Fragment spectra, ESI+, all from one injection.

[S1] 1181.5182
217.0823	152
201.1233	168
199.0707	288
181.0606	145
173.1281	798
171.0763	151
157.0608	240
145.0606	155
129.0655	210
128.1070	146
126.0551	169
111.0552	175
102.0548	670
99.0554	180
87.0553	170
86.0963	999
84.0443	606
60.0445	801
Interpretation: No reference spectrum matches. No confident formula. Fragments with one fitting formula: 173.1281 C8H17N2O2+, 171.0763 C7H11N2O3+, 157.0608 C6H9N2O3+, 145.0606 C5H9N2O3+, 129.0655 C5H9N2O2+, 128.1070 C7H14NO+, 126.0551 C6H8NO2+, 111.0552 C5H7N2O+, 102.0548 C4H8NO2+, 99.0554 C4H7N2O+, 87.0553 C3H7N2O+, 86.0963 C5H12N+, 84.0443 C4H6NO+, 60.0445 C2H6NO+. Often a marker: 86.0963 (leucine or isoleucine immonium), 84.0443 (glutamate or glutamine fragment); isomers are possible. Elutes at 3.6 min.

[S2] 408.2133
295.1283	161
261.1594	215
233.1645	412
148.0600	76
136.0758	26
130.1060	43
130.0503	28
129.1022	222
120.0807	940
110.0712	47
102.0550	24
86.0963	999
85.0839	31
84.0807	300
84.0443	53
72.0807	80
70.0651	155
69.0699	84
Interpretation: Ion C20H30N3O6+, likely [M+H]+ of C20H29N3O6; structure open. Class: Polypeptides. Elutes at 3.7 min.
Assigned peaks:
- m/z 295.1283 C14H19N2O5+
- m/z 261.1594 C15H21N2O2+
- m/z 233.1645 C14H21N2O+
- m/z 148.0600 C5H10NO4+
- m/z 129.1022 C6H13N2O+
- m/z 120.0807 C8H10N+
- m/z 110.0712 C5H8N3+
- m/z 86.0963 C5H12N+
- m/z 84.0807 C5H10N+
- m/z 84.0443 C4H6NO+
- m/z 72.0807 C4H10N+
- m/z 70.0651 C4H8N+
- m/z 69.0699 C5H9+
Possible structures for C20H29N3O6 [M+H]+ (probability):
- Leu-Phe-Glu, CC(C)CC(N)C(=O)NC(Cc1ccccc1)C(=O)NC(CCC(=O)O)C(=O)O, p=0.28
- Ile-Phe-Glu, CCC(C)C(N)C(=O)NC(Cc1ccccc1)C(=O)NC(CCC(=O)O)C(=O)O, p=0.17
- something else, p=0.55

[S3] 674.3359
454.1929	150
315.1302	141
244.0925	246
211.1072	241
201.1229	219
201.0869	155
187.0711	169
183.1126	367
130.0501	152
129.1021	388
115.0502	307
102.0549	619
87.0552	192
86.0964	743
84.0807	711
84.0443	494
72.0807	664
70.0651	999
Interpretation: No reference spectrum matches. Tentative formulas, best first: C28H48N7O12+ 0.14. Fragments with one fitting formula: 130.0501 C5H8NO3+, 129.1021 C6H13N2O+, 115.0502 C4H7N2O2+, 102.0549 C4H8NO2+, 87.0552 C3H7N2O+, 86.0964 C5H12N+, 84.0807 C5H10N+, 84.0443 C4H6NO+, 72.0807 C4H10N+, 70.0651 C4H8N+. Often a marker: 86.0964 (leucine or isoleucine immonium), 84.0807 (lysine or pipecolate immonium), 84.0443 (glutamate or glutamine fragment); isomers are possible. Elutes at 3.8 min.

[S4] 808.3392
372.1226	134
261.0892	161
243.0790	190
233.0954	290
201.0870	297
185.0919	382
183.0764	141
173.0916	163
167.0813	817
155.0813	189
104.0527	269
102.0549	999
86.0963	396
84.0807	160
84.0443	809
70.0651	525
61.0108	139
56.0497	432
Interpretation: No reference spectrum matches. No confident formula. Fragments with one fitting formula: 173.0916 C7H13N2O3+, 167.0813 C8H11N2O2+, 155.0813 C7H11N2O2+, 102.0549 C4H8NO2+, 86.0963 C5H12N+, 84.0807 C5H10N+, 84.0443 C4H6NO+, 70.0651 C4H8N+, 56.0497 C3H6N+. Often a marker: 86.0963 (leucine or isoleucine immonium), 84.0807 (lysine or pipecolate immonium), 84.0443 (glutamate or glutamine fragment); isomers are possible. Elutes at 3.8 min.

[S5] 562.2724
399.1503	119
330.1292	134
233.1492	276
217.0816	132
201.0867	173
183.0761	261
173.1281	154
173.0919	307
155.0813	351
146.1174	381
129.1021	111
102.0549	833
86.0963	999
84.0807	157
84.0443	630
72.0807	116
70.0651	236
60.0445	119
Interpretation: Ion formula probably C23H40N5O11+. This spectrum alone may not be enough to confirm it. Elutes at 3.9 min.
Assigned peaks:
- m/z 399.1503 C16H23N4O8+
- m/z 330.1292 C13H20N3O7+
- m/z 233.1492 C10H21N2O4+
- m/z 217.0816 C8H13N2O5+
- m/z 201.0867 C8H13N2O4+
- m/z 183.0761 C8H11N2O3+
- m/z 173.1281 C8H17N2O2+
- m/z 173.0919 C7H13N2O3+
- m/z 155.0813 C7H11N2O2+
- m/z 146.1174 C7H16NO2+
- m/z 129.1021 C6H13N2O+
- m/z 102.0549 C4H8NO2+
- m/z 86.0963 C5H12N+
- m/z 84.0807 C5H10N+
- m/z 84.0443 C4H6NO+
- m/z 72.0807 C4H10N+
- m/z 70.0651 C4H8N+
- m/z 60.0445 C2H6NO+

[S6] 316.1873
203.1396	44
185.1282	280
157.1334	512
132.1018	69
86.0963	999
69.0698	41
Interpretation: Ion C14H26N3O5+, likely [M+H]+ of C14H25N3O5; structure open. Elutes at 4.1 min.
Assigned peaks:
- m/z 203.1396 C9H19N2O3+
- m/z 185.1282 C9H17N2O2+
- m/z 157.1334 C8H17N2O+
- m/z 132.1018 C6H14NO2+
- m/z 86.0963 C5H12N+
- m/z 69.0698 C5H9+

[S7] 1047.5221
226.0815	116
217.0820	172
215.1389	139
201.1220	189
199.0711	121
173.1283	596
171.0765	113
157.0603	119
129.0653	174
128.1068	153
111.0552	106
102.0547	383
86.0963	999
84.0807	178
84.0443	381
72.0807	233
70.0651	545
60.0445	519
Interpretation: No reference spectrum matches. No confident formula. Fragments with one fitting formula: 173.1283 C8H17N2O2+, 171.0765 C7H11N2O3+, 157.0603 C6H9N2O3+, 129.0653 C5H9N2O2+, 128.1068 C7H14NO+, 111.0552 C5H7N2O+, 102.0547 C4H8NO2+, 86.0963 C5H12N+, 84.0807 C5H10N+, 84.0443 C4H6NO+, 72.0807 C4H10N+, 70.0651 C4H8N+, 60.0445 C2H6NO+. Often a marker: 86.0963 (leucine or isoleucine immonium), 84.0807 (lysine or pipecolate immonium), 84.0443 (glutamate or glutamine fragment); isomers are possible. Elutes at 4.1 min.

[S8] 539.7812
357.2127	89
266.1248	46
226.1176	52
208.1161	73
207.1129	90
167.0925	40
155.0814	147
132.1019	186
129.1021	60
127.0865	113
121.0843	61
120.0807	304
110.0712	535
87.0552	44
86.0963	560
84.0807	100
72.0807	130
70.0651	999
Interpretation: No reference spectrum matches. No confident formula. Fragments with one fitting formula: 155.0814 C7H11N2O2+, 132.1019 C6H14NO2+, 129.1021 C6H13N2O+, 127.0865 C6H11N2O+, 120.0807 C8H10N+, 110.0712 C5H8N3+, 86.0963 C5H12N+, 84.0807 C5H10N+, 72.0807 C4H10N+, 70.0651 C4H8N+. Often a marker: 120.0807 (phenylalanine immonium), 110.0712 (histidine immonium), 86.0963 (leucine or isoleucine immonium); isomers are possible. Elutes at 4.2 min.

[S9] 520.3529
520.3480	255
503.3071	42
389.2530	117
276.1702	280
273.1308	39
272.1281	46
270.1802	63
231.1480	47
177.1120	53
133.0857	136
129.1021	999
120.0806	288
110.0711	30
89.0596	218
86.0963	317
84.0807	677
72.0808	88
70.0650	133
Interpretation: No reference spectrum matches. No confident formula. Fragments with one fitting formula: 133.0857 C6H13O3+, 129.1021 C6H13N2O+, 120.0806 C8H10N+, 89.0596 C4H9O2+, 86.0963 C5H12N+, 84.0807 C5H10N+, 72.0808 C4H10N+, 70.0650 C4H8N+. Often a marker: 120.0806 (phenylalanine immonium), 89.0596 (polyethylene glycol unit), 86.0963 (leucine or isoleucine immonium); isomers are possible. Elutes at 4.3 min.

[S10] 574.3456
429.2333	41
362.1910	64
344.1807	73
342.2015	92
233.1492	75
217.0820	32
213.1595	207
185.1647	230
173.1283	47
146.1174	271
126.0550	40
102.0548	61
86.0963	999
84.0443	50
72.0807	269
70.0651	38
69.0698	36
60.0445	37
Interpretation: Ion C26H48N5O9+, likely [M+H]+ of C26H47N5O9; structure open. This scan alone may not settle the call. Elutes at 4.4 min.
Assigned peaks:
- m/z 429.2333 C19H33N4O7+
- m/z 362.1910 C15H28N3O7+
- m/z 344.1807 C15H26N3O6+
- m/z 342.2015 C16H28N3O5+
- m/z 233.1492 C10H21N2O4+
- m/z 213.1595 C11H21N2O2+
- m/z 185.1647 C10H21N2O+
- m/z 173.1283 C8H17N2O2+
- m/z 146.1174 C7H16NO2+
- m/z 126.0550 C6H8NO2+
- m/z 102.0548 C4H8NO2+
- m/z 86.0963 C5H12N+
- m/z 84.0443 C4H6NO+
- m/z 72.0807 C4H10N+

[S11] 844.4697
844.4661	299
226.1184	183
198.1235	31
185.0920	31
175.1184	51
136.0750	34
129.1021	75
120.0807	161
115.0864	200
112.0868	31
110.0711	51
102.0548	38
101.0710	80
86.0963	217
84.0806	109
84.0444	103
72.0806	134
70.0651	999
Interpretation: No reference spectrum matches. No confident formula. Fragments with one fitting formula: 129.1021 C6H13N2O+, 120.0807 C8H10N+, 115.0864 C5H11N2O+, 110.0711 C5H8N3+, 101.0710 C4H9N2O+, 86.0963 C5H12N+, 84.0806 C5H10N+, 84.0444 C4H6NO+, 72.0806 C4H10N+, 70.0651 C4H8N+. Often a marker: 120.0807 (phenylalanine immonium), 86.0963 (leucine or isoleucine immonium), 70.0651 (proline immonium); isomers are possible. Elutes at 4.4 min.

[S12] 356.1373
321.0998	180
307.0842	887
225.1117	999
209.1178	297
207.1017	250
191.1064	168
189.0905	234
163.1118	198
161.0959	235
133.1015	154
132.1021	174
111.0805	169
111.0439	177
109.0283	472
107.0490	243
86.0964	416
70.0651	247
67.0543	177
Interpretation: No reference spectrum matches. Tentative formulas, best first: C13H26NO8S+ 0.66. If C13H26NO8S+: peaks explained: 321.0998 C13H21O7S+, 307.0842 C12H19O7S+, 225.1117 C12H17O4+, 209.1178 C12H17O3+, 207.1017 C12H15O3+, 191.1064 C12H15O2+, 189.0905 C12H13O2+, 163.1118 C11H15O+, 161.0959 C11H13O+, 133.1015 C10H13+, 132.1021 C6H14NO2+, 111.0805 C7H11O+, 111.0439 C6H7O2+, 109.0283 C6H5O2+, 107.0490 C7H7O+, 86.0964 C5H12N+, 70.0651 C4H8N+, 67.0543 C5H7+. Losses from the precursor: H2O + NH3 to 321.0998. Elutes at 4.8 min.

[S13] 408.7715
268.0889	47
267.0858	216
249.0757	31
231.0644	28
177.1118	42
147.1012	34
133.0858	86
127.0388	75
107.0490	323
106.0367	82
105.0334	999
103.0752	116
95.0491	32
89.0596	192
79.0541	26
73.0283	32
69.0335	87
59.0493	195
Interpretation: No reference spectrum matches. No confident formula. Fragments with one fitting formula: 133.0858 C6H13O3+, 127.0388 C6H7O3+, 107.0490 C7H7O+, 103.0752 C5H11O2+, 89.0596 C4H9O2+, 69.0335 C4H5O+, 59.0493 C3H7O+. Often a marker: 89.0596 (polyethylene glycol unit); isomers are possible. Elutes at 4.9 min.

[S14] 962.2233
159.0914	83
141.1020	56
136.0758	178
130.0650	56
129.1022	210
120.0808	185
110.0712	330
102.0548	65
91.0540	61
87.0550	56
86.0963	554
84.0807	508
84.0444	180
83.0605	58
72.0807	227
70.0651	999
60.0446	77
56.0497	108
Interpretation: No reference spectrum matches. No confident formula. Fragments with one fitting formula: 159.0914 C10H11N2+, 141.1020 C7H13N2O+, 136.0758 C8H10NO+, 130.0650 C9H8N+, 129.1022 C6H13N2O+, 120.0808 C8H10N+, 110.0712 C5H8N3+, 102.0548 C4H8NO2+, 91.0540 C7H7+, 87.0550 C3H7N2O+, 86.0963 C5H12N+, 84.0807 C5H10N+, 84.0444 C4H6NO+, 83.0605 C4H7N2+, 72.0807 C4H10N+, 70.0651 C4H8N+, 60.0446 C2H6NO+, 56.0497 C3H6N+. Often a marker: 136.0758 (tyrosine immonium), 120.0808 (phenylalanine immonium), 110.0712 (histidine immonium); isomers are possible. Elutes at 5.1 min.

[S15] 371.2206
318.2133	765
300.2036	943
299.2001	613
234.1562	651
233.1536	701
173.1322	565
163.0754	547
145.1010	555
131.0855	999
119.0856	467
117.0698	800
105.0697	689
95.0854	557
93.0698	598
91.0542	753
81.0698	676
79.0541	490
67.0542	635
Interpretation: Ion formula probably C21H32NaO4+. This scan alone may not settle the call. Elutes at 5.8 min.
Assigned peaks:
- m/z 299.2001 C20H27O2+
- m/z 233.1536 C15H21O2+
- m/z 173.1322 C13H17+
- m/z 163.0754 C10H11O2+
- m/z 145.1010 C11H13+
- m/z 131.0855 C10H11+
- m/z 119.0856 C9H11+
- m/z 117.0698 C9H9+
- m/z 105.0697 C8H9+
- m/z 95.0854 C7H11+
- m/z 93.0698 C7H9+
- m/z 91.0542 C7H7+
- m/z 81.0698 C6H9+
- m/z 79.0541 C6H7+
- m/z 67.0542 C5H7+

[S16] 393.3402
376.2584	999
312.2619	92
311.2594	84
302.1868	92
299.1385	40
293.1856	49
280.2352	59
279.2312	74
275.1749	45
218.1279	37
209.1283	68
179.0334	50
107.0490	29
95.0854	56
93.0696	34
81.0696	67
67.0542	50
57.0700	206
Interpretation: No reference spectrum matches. No confident formula. Fragments with one fitting formula: 95.0854 C7H11+, 81.0696 C6H9+, 57.0700 C4H9+. Elutes at 6.6 min.

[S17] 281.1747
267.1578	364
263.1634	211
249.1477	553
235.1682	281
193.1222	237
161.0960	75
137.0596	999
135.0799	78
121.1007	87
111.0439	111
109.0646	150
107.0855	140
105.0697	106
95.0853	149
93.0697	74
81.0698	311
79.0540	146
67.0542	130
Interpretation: Ion C16H25O4+, likely [M+H]+ of C16H24O4; structure open. Elutes at 7.1 min.
Assigned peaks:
- m/z 263.1634 C16H23O3+
- m/z 249.1477 C15H21O3+
- m/z 235.1682 C15H23O2+
- m/z 193.1222 C12H17O2+
- m/z 161.0960 C11H13O+
- m/z 137.0596 C8H9O2+
- m/z 135.0799 C9H11O+
- m/z 121.1007 C9H13+
- m/z 111.0439 C6H7O2+
- m/z 109.0646 C7H9O+
- m/z 107.0855 C8H11+
- m/z 105.0697 C8H9+
- m/z 95.0853 C7H11+
- m/z 93.0697 C7H9+
- m/z 81.0698 C6H9+
- m/z 79.0540 C6H7+
- m/z 67.0542 C5H7+

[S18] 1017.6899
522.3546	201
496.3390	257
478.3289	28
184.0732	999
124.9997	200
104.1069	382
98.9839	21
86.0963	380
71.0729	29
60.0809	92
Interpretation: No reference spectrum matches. No confident formula. Fragments with one fitting formula: 104.1069 C5H14NO+, 86.0963 C5H12N+, 60.0809 C3H10N+. Often a marker: 104.1069 (choline); isomers are possible. Elutes at 7.7 min.

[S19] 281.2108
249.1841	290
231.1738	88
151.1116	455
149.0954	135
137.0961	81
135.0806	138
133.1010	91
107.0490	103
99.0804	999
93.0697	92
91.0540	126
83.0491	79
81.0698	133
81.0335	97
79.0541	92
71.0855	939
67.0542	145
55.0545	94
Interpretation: A weak lead: FA 16:3;O methyl ester, C17H28O3, [M+H]+. Elutes at 7.8 min.
Assigned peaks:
- m/z 249.1841 C16H25O2+
- m/z 231.1738 C16H23O+
- m/z 151.1116 C10H15O+
- m/z 149.0954 C10H13O+
- m/z 137.0961 C9H13O+
- m/z 135.0806 C9H11O+
- m/z 133.1010 C10H13+
- m/z 107.0490 C7H7O+
- m/z 99.0804 C6H11O+
- m/z 93.0697 C7H9+
- m/z 91.0540 C7H7+
- m/z 83.0491 C5H7O+
- m/z 81.0698 C6H9+
- m/z 81.0335 C5H5O+
- m/z 79.0541 C6H7+
- m/z 71.0855 C5H11+
- m/z 67.0542 C5H7+
- m/z 55.0545 C4H7+

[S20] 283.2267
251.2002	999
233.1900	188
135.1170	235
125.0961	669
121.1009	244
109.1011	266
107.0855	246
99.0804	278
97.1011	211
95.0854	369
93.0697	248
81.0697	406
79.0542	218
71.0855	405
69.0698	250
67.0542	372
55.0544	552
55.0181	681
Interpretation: A weak lead: FA 16:2;O methyl ester, C17H30O3, [M+H]+. Elutes at 8.1 min.
Assigned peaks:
- m/z 251.2002 C16H27O2+
- m/z 233.1900 C16H25O+
- m/z 135.1170 C10H15+
- m/z 125.0961 C8H13O+
- m/z 121.1009 C9H13+
- m/z 109.1011 C8H13+
- m/z 107.0855 C8H11+
- m/z 99.0804 C6H11O+
- m/z 97.1011 C7H13+
- m/z 95.0854 C7H11+
- m/z 93.0697 C7H9+
- m/z 81.0697 C6H9+
- m/z 79.0542 C6H7+
- m/z 71.0855 C5H11+
- m/z 69.0698 C5H9+
- m/z 67.0542 C5H7+
- m/z 55.0544 C4H7+
- m/z 55.0181 C3H3O+

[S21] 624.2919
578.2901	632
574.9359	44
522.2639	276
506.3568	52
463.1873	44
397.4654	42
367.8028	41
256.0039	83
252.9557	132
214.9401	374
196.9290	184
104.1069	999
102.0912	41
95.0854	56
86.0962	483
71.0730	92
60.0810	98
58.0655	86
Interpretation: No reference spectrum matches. No confident formula. Fragments with one fitting formula: 104.1069 C5H14NO+, 95.0854 C7H11+, 86.0962 C5H12N+, 60.0810 C3H10N+, 58.0655 C3H8N+. Often a marker: 104.1069 (choline), 86.0962 (leucine or isoleucine immonium); isomers are possible. Elutes at 8.3 min.

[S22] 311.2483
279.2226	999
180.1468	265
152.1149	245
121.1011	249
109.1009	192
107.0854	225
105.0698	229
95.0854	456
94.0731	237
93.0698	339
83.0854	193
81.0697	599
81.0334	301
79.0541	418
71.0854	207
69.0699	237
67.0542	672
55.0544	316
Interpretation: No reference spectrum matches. No confident formula. Losses from the precursor: CH4O to 279.2226. Fragments with one fitting formula: 121.1011 C9H13+, 109.1009 C8H13+, 107.0854 C8H11+, 105.0698 C8H9+, 95.0854 C7H11+, 93.0698 C7H9+, 83.0854 C6H11+, 81.0697 C6H9+, 81.0334 C5H5O+, 79.0541 C6H7+, 71.0854 C5H11+, 69.0699 C5H9+, 67.0542 C5H7+, 55.0544 C4H7+. Elutes at 8.4 min.

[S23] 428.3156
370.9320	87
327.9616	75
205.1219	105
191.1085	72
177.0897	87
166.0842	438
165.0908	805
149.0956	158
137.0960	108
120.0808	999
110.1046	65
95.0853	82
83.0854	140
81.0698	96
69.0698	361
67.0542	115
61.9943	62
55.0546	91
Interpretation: A weak lead: FA 18:2 amide of phenylalanine, C27H41NO3, [M+H]+. Elutes at 8.8 min.
Assigned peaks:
- m/z 205.1219 C13H17O2+
- m/z 165.0908 C10H13O2+
- m/z 149.0956 C10H13O+
- m/z 137.0960 C9H13O+
- m/z 120.0808 C8H10N+
- m/z 95.0853 C7H11+
- m/z 83.0854 C6H11+
- m/z 81.0698 C6H9+
- m/z 69.0698 C5H9+
- m/z 67.0542 C5H7+
- m/z 55.0546 C4H7+

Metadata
Organism or sample type: Mus musculus
Acquired on: Q Exactive
Title: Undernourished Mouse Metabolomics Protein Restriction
